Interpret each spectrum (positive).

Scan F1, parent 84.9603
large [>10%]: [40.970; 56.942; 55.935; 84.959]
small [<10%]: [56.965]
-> Reads as inorganic or metal-containing ion. Confidence 0.80.

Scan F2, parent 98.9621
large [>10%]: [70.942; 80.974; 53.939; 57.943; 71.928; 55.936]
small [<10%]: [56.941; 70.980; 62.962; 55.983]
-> Reads as inorganic or metal-containing ion. Confidence 0.80.

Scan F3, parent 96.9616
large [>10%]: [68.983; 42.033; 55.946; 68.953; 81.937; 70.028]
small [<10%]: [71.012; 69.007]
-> Reads as inorganic or metal-containing ion. Confidence 0.80.

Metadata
Source: Homo sapiens
MS platform: 6545 Q-TOF LC/MS
Dose: 30 uL injection
Dataset: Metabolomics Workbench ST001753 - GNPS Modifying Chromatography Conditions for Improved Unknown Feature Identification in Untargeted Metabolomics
